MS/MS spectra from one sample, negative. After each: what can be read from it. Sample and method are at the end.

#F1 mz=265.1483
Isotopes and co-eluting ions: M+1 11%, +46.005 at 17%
strong (>30%): 265.1482 [precursor]
medium (5-30%): 96.9604 [HO4S-]
weak (<5%): 112.9862 177.1286 212.9566
Result: C12H25O4S-; most likely C12H26O4S as [M-H]-. No structure assigned. Likely class: Organic sulfuric acids and derivatives. Elutes at 354 s. CE 28.
Chance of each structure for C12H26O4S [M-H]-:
- Dodecyl sulfate, CCCCCCCCCCCCOS(=O)(=O)O 0.30
- dodecan-5-yl hydrogen sulfate, CCCCCCCC(CCCC)OS(=O)(=O)O 0.05
- dodecan-4-yl hydrogen sulfate, CCCCCCCCC(CCC)OS(=O)(=O)O 0.04
- dodecan-6-yl hydrogen sulfate, CCCCCCC(CCCCC)OS(=O)(=O)O 0.03
- 2-methylundecyl hydrogen sulfate, CCCCCCCCCC(C)COS(=O)(=O)O 0.03
- other 0.55

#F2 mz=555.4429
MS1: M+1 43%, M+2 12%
strong (>30%): 255.2335 [C16H31O2-] 277.2178 [C18H29O2-]
medium (5-30%): 59.0141 [C2H3O2-] 269.2495 [C17H33O2-] 270.2526 278.2200 495.3306
weak (<5%): 54.0475 57.0348 73.0289 78.9586 85.0296 87.0088 [C3H3O3-] 89.0247 152.9961 224.0697 251.2104 300.0657 300.9671 381.3386 496.3331 497.4156
Result: Tentative composition C36H59O4-. Elutes at 354 s. CE 28.

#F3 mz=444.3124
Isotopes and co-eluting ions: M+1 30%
strong (>30%): 180.0670 [C9H10NO3-] 444.3127 [precursor]
medium (5-30%): 107.0505 [C7H7O-] 163.0406 [C9H7O3-] 400.3229 [C26H42NO2-]
weak (<5%): 57.0348 59.0142 74.0241 87.0089 [C3H3O3-] 93.0348 97.0662 119.0505 [C8H7O-] 136.0771 143.0722 181.0704 212.9511 212.9763 280.2656 [C18H34NO-] 292.2654 [C19H34NO-] 294.2803 300.9672 338.2724
Result: A weak lead: FA 18:1 amide of tyrosine, C27H43NO4, [M-H]-. Elutes at 355 s. CE 28.

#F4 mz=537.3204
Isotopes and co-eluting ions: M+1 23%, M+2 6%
strong (>30%): 309.2808 [C20H37O2-] 537.3190 [precursor]
medium (5-30%): 57.0348 [C3H5O-] 59.0142 [C2H3O2-] 61.9883 87.0088 [C3H3O3-] 152.9961 [C3H6O5P-] 310.2834 475.4149 493.4339
weak (<5%): 71.0131 73.0288 [C3H5O2-] 78.9587 97.0664 101.0245 113.0604 214.9076 300.9669 309.2386 477.4030 479.4140 519.4106
Result: A weak lead: LPG 20:1, C26H51O9P, [M-H]-. Elutes at 356 s. CE 28.

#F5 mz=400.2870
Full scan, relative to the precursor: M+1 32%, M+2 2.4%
strong (>30%): 164.0719 [C9H10NO2-] 400.2860 [precursor]
medium (5-30%): 91.0556 [C7H7-] 147.0455 [C9H7O2-] 252.2334 [C16H30NO-]
weak (<5%): 58.0298 59.0141 [C2H3O2-] 61.9882 73.0287 87.0088 [C3H3O3-] 99.9265 100.0707 112.9863 116.9290 164.0953 165.0756 255.2329 256.2362 264.2337 [C17H30NO-] 300.9458 300.9856 356.2996
Result: A weak lead: FA 16:1 amide of phenylalanine, C25H39NO3, [M-H]-. Elutes at 357 s. CE 28.

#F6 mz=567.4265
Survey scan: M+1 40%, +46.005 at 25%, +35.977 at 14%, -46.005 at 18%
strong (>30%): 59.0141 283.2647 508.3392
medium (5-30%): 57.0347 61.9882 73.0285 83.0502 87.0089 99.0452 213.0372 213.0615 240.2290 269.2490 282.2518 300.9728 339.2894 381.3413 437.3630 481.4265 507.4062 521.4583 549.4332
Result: Neutral losses: C2H4O2 to 507.4062, C3H2O3 to 481.4265. Small ions: 99.0452 C5H7O2-, 87.0089 C3H3O3-, 83.0502 C5H7O-, 59.0141 C2H3O2-, 57.0347 C3H5O-. Elutes at 358 s. CE 28.

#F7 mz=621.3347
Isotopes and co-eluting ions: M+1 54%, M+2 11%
strong (>30%): 78.9587 [O3P-] 357.0901 [C11H22N2O7PS-] 621.3359 [precursor]
medium (5-30%): 96.9699 [H2O4P-]
weak (<5%): 57.0347 59.0142 61.9882 69.0339 69.0372 87.0087 100.9333 112.9860 152.9966 255.2335 280.0611 283.2646 [C18H35O2-] 300.9658 323.1033 339.0794 357.0388 358.0948 577.4807
Result: C29H54N2O8PS-; most likely C29H55N2O8PS as [M-H]-. No structure assigned. Elutes at 358 s. CE 28.
Chance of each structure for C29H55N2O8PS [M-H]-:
- CCCCCCCCC=CCCCCCCCC(=O)SCCNC(=O)CCNC(=O)C(O)C(C)(C)COP(=O)(O)O 0.48
- CCCCCCCCC=CCCCCCCCC(=O)OC(C(=O)NCCC(=O)NCCS)C(C)(C)COP(=O)(O)O (in silico) 0.04
- other 0.48

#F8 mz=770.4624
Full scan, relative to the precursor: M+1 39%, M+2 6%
strong (>30%): 61.9882 267.1969 [C16H27O3-] 279.2340 [C18H31O2-] 293.1765 [C17H25O4-] 311.1875 [C17H27O5-] 770.4617 [precursor]
medium (5-30%): 59.0141 [C2H3O2-] 78.9587 [O3P-] 140.0118 [C2H7NO4P-] 152.9964 [C3H6O5P-] 196.0382 [C5H11NO5P-] 249.1858 [C16H25O2-] 255.2321 297.2426 300.9601
weak (<5%): 75.0637 83.9480 87.0091 [C3H3O3-] 266.1411 [C14H20NO4-] 268.2017 294.1790 490.2209 [C22H37NO9P-]
Result: Tentative composition C40H69NO11P-. Likely class: Glycerophospholipids. Elutes at 358 s. CE 28.

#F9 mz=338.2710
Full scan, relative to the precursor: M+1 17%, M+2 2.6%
strong (>30%): 74.0242 [C2H4NO2-] 338.2712 [precursor]
weak (<5%): 72.0448 213.9993 294.2809
Result: C20H36NO3-; most likely C20H37NO3 as [M-H]-. No structure assigned. Likely class: Carboxylic acids and derivatives. Elutes at 359 s. CE 28.

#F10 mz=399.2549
strong (>30%): 89.0246 [C3H5O3-] 327.2339 [C22H31O2-]
medium (5-30%): 57.0349 [C3H5O-] 59.0142 [C2H3O2-] 71.0131 [C3H3O2-] 83.0135 [C4H3O2-] 87.0090 [C3H3O3-] 99.0456 [C5H7O2-] 164.0715 255.2334 283.2434 [C21H31-] 328.2382 339.2919 399.2584 [precursor]
weak (<5%): 73.0288 87.0456 101.0252 112.9859 121.1027 147.0447 229.1960 381.2681
Result: A weak lead: FA 22:6 ester of lactic acid, C25H36O4, [M-H]-. The spectrum may be mixed. Elutes at 360 s. CE 28.

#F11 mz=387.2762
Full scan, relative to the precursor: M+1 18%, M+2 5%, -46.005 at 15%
strong (>30%): 255.2332 [C16H31O2-]
medium (5-30%): 59.0141 [C2H3O2-] 87.0088 [C3H3O3-] 143.0717 [C7H11O3-] 256.2361 387.2756 [precursor]
weak (<5%): 57.0349 61.9884 73.0288 83.0496 89.0244 97.0660 99.0454 112.9862 113.0614 131.0355 213.1730 244.1755 255.2574 269.2133 300.9725 353.3338
Result: Tentative composition C21H39O6-. Elutes at 360 s. CE 28.

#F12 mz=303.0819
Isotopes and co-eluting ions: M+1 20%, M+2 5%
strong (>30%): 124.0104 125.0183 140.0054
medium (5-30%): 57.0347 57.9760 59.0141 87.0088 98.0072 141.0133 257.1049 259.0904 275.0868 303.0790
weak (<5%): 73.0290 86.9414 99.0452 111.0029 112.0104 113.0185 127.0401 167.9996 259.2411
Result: Tentative formulas, best first: C15H15N2O3S- 0.43. Neutral losses: CO to 275.0868. Small ions: 87.0088 C3H3O3-, 59.0141 C2H3O2-, 57.0347 C3H5O-. Elutes at 362 s. CE 28.

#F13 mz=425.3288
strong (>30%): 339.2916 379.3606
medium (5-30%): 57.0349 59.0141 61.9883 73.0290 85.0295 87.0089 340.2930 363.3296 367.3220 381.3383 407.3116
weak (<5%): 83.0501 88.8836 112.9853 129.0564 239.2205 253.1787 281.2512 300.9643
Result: Small ions: 87.0089 C3H3O3-, 85.0295 C4H5O2-, 73.0290 C3H5O2-, 59.0141 C2H3O2-, 57.0349 C3H5O-. The spectrum may be mixed. Elutes at 363 s. CE 28.

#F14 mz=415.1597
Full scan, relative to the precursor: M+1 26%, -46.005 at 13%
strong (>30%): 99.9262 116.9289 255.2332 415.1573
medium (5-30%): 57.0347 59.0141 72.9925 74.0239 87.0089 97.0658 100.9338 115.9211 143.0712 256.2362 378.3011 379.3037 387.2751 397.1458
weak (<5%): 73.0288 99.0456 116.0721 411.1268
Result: Small ions: 143.0712 C7H11O3-, 97.0658 C6H9O-, 87.0089 C3H3O3-, 59.0141 C2H3O2-, 57.0347 C3H5O-. Elutes at 364 s. CE 28.

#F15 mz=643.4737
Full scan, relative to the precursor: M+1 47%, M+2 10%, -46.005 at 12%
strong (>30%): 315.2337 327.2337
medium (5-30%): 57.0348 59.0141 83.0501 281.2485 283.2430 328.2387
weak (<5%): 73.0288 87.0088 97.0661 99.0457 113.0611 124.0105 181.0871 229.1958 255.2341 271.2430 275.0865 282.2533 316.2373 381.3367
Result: Small ions: 83.0501 C5H7O-, 59.0141 C2H3O2-, 57.0348 C3H5O-. Elutes at 365 s. CE 28.

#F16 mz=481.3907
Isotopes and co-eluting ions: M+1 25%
strong (>30%): 481.3927 [precursor]
medium (5-30%): 59.0141 [C2H3O2-] 87.0089 [C3H3O3-] 96.9604 283.2647 [C18H35O2-] 284.2681 395.3555 419.3935 423.3485 [C26H47O4-] 435.3837 [C28H51O3-] 445.3688 [C29H49O3-] 463.3802 [C29H51O4-]
weak (<5%): 57.0348 [C3H5O-] 73.0288 [C3H5O2-] 78.9585 196.0379 255.2333 [C16H31O2-] 300.9516 421.3705 [C27H49O3-] 437.4030 439.3786 [C27H51O4-] 464.3832
Result: Tentative composition C29H53O5-. Elutes at 366 s. CE 28.

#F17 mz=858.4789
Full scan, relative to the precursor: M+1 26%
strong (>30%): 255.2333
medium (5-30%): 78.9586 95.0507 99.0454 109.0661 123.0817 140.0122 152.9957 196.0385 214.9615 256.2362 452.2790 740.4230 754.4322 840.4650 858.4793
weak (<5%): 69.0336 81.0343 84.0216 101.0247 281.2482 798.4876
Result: Small ions: 123.0817 C8H11O-, 109.0661 C7H9O-, 99.0454 C5H7O2-, 95.0507 C6H7O-. Elutes at 367 s. CE 28.

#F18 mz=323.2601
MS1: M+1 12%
strong (>30%): 59.0141 [C2H3O2-] 323.2599 [precursor]
weak (<5%): 295.2643 300.9529
Result: Tentative composition C20H35O3-. Elutes at 367 s. CE 28.

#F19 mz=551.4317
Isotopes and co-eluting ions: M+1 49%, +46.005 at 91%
strong (>30%): 551.4332 [precursor]
medium (5-30%): 57.0348 [C3H5O-] 59.0141 [C2H3O2-] 87.0088 [C3H3O3-] 507.4402 533.4211 [C33H57O5-]
weak (<5%): 71.0129 73.0287 [C3H5O2-] 78.9585 97.0659 [C6H9O-] 99.0452 [C5H7O2-] 113.0611 [C6H9O2-] 152.9960 283.2636 [C18H35O2-] 284.2698 381.3367 [C24H45O3-] 409.3680 [C26H49O3-] 453.3584 [C27H49O5-] 463.4482 465.3962 [C29H53O4-] 489.4326 [C32H57O3-] 493.3883
Result: Ion formula C33H59O6-; adduct and structure open. Elutes at 367 s. CE 28.

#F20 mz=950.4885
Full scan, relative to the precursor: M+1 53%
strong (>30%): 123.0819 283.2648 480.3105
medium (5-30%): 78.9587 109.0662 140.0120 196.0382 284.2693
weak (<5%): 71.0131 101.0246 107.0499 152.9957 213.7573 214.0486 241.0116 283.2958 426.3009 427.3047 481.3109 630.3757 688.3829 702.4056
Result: Small ions: 123.0819 C8H11O-, 109.0662 C7H9O-. Elutes at 368 s. CE 28.

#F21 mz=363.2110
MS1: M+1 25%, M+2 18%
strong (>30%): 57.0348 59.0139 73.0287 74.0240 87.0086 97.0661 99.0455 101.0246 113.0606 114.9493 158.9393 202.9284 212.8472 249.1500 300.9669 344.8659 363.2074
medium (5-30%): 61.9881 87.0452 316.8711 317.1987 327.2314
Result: Ion formula C22H32ClO2-; adduct and structure open. This ion alone may not settle the call. Much of the strong signal is not assigned to this ion. Elutes at 368 s. CE 28.

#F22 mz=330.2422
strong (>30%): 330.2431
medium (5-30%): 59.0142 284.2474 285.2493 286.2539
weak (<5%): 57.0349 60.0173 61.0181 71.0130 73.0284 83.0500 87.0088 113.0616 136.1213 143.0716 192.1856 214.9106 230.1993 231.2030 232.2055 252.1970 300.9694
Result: Small ions: 87.0088 C3H3O3-, 83.0500 C5H7O-, 59.0142 C2H3O2-, 57.0349 C3H5O-. Elutes at 369 s. CE 28.

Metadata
Organism or sample type: Mus musculus
Acquired on: Thermo Q Exactive HF hybrid Orbitrap
This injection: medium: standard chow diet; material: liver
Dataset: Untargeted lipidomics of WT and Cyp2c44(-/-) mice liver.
